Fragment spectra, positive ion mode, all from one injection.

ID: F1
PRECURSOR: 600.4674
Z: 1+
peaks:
[89.060 100] C4H9O2+
[133.086 79] C6H13O3+
[302.792 29]
[323.807 22]
[517.873 20]
[135.966 19]
[464.709 19]
[99.051 18]
[402.228 17]
[110.970 17]
//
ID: Tentatively Polidocanol, CCCCCCCCCCCCOCCOCCOCCOCCOCCOCCOCCOCCOCCO or a related isomer (C30H62O10, [M+NH4]+). tR 0.9 min. Collision energy 30.
Structure candidates for C30H62O10 [M+NH4]+, most likely first: Polidocanol, CCCCCCCCCCCCOCCOCCOCCOCCOCCOCCOCCOCCOCCO, p=0.56; CCCCCCOCCOCCOCCOCCOCCOCCOCCOCCOCCOCCCCCC, p=0.08; CCCCCCCOCCOCCOCCOCCOCCOCCOCCOCCOCCOCCCCC, p=0.07; CCCCCCCCOCCOCCOCCOCCOCCOCCOCCOCCOCCOCCCC, p=0.03; none of these, p=0.26

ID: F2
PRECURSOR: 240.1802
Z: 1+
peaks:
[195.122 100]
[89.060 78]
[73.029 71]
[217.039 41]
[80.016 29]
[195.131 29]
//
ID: The ion is C10H26NO5+. This scan alone may not settle the call. tR 0.7 min. Collision energy 30.

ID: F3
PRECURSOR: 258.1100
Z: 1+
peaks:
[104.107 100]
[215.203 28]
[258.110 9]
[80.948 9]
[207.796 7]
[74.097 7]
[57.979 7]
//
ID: Unknown. tR 0.8 min. Collision energy 30.

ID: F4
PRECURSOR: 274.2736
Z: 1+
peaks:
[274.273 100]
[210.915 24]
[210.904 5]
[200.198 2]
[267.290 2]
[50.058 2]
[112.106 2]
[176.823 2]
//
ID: Best ion formula, uncertain: C16H36NO2+. This scan alone may not settle the call. tR 0.9 min. Collision energy 30.

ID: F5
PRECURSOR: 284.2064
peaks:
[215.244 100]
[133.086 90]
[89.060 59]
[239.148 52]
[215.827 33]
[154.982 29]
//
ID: Best ion formula, uncertain: C12H30NO6+. This spectrum alone may not be enough to confirm it. tR 0.8 min. Collision energy 30.

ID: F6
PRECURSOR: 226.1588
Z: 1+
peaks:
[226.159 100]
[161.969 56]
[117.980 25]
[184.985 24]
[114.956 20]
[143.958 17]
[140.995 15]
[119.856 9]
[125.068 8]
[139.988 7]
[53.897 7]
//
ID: Likely inorganic or metal-containing ion. The spectrum may be mixed. tR 0.8 min. Collision energy 30.

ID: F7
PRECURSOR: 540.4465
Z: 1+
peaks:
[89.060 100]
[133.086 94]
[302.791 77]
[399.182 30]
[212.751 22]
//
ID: No annotation. tR 0.9 min. Collision energy 30.

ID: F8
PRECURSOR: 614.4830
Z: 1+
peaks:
[89.060 100] C4H9O2+
[133.086 64] C6H13O3+
[216.922 20]
[214.839 20]
[177.112 19] C8H17O4+
[214.851 17]
[55.891 12]
[144.877 11]
[56.039 11]
[101.108 11]
[232.196 10]
[56.926 9]
[85.864 9]
[86.933 9]
//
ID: C31H68NO10+; most likely C31H64O10 as [M+NH4]+. No structure assigned. tR 0.9 min. Collision energy 30.
Structure candidates for C31H64O10 [M+NH4]+, most likely first: CCCCCCCCCCCCCOCCOCCOCCOCCOCCOCCOCCOCCOCCO, p=0.17; CCCCCCCOCCOCCOCCOCCOCCOCCOCCOCCOCCOCCCCCC, p=0.04; none of these, p=0.79

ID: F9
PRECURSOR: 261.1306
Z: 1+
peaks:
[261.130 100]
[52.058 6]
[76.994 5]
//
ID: The ion is C10H22NaO6+. Another ion of the same compound would help confirm this. The spectrum may be mixed. tR 0.8 min. Collision energy 30.

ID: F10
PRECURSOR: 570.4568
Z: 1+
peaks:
[89.060 100] C4H9O2+
[133.086 61] C6H13O3+
[177.111 23]
[302.792 11]
[64.071 11]
[457.856 10]
[331.711 10]
[463.128 9]
[316.218 9]
[390.032 9]
[395.135 9]
//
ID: Best ion formula, uncertain: C29H64NO9+. This spectrum alone may not be enough to confirm it. tR 0.9 min. Collision energy 30.

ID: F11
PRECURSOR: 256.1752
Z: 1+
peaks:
[89.060 100] C4H9O2+ from *CCOCCO
[133.086 72] C6H13O3+ from *CCOCCOCCO
[239.148 29]
[147.970 16]
[80.949 15]
[57.910 15]
[236.075 14]
//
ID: Likely pentaethylene glycol, OCCOCCOCCOCCOCCO (C10H22O6, [M+NH4]+). Class: Organooxygen compounds. The spectrum may be mixed. tR 0.8 min. Collision energy 30.
Structure candidates for C10H22O6 [M+NH4]+, most likely first: pentaethylene glycol, OCCOCCOCCOCCOCCO, p=0.87; none of these, p=0.13

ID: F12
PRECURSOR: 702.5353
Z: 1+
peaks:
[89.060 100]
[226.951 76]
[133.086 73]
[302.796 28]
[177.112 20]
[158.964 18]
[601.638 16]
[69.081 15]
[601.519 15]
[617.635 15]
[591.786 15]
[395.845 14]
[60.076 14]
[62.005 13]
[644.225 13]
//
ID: Best ion formula, uncertain: C35H76NO12+. This spectrum alone may not be enough to confirm it. Some main peaks are unassigned, so the spectrum may be mixed. tR 0.9 min. Collision energy 30.

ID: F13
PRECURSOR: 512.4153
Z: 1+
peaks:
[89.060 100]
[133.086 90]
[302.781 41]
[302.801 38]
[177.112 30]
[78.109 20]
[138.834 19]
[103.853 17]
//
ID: Unassigned. tR 0.9 min. Collision energy 30.

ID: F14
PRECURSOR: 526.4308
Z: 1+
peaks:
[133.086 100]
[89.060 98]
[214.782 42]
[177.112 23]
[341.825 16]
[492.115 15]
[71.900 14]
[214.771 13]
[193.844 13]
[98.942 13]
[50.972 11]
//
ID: Best ion formula, uncertain: C27H60NO8+. tR 0.9 min. Collision energy 30.

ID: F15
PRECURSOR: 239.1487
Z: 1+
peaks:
[89.060 100] C4H9O2+
[133.086 37] C6H13O3+
[117.106 29]
[102.033 24]
[144.975 24]
[72.940 22]
[103.118 22]
//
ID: [M+H]+ of C10H22O6; best candidate, uncertain: pentaethylene glycol, OCCOCCOCCOCCOCCO. tR 0.8 min. Collision energy 30.
Structure candidates for C10H22O6 [M+H]+, most likely first: pentaethylene glycol, OCCOCCOCCOCCOCCO, p=0.51; none of these, p=0.49

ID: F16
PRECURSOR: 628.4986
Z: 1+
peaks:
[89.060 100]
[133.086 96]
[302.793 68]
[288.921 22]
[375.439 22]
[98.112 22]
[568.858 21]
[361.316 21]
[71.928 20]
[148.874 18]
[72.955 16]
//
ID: Best ion formula, uncertain: C32H70NO10+. tR 0.9 min. Collision energy 30.

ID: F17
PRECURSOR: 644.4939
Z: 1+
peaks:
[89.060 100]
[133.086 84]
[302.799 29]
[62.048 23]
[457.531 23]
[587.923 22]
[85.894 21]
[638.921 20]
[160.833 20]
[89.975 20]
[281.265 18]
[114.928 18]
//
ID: C32H70NO11+; most likely C32H66O11 as [M+NH4]+. No structure assigned. tR 0.9 min. Collision energy 30.

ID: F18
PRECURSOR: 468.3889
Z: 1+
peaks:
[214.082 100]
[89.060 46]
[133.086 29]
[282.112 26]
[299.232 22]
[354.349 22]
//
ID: No annotation. tR 0.7 min. Collision energy 30.

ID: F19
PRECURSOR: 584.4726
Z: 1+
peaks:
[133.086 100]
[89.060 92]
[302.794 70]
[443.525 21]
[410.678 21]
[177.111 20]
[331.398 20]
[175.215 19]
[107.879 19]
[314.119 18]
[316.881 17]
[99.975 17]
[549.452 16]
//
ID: C30H66NO9+; most likely C30H62O9 as [M+NH4]+. No structure assigned. tR 0.9 min. Collision energy 30.

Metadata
Instrument: Thermo Q Exactive HF-X Orbitrap
Study design: Hep3B liver cells expressing wild type or I148M mutant PNPLA3 were grown with or without oleic acid to study effects on the cellular lipidome. The design crosses genotype with oleic acid supplementation, with three biological replicates and technical injections each.
Run details: method: data-dependent MS2, positive mode; run type: pooled QC; material: Hep3B Cells; chromatography: Reversed phase; Thermo Accucore C30 (150 x 2.1mm,2.6um)
Project: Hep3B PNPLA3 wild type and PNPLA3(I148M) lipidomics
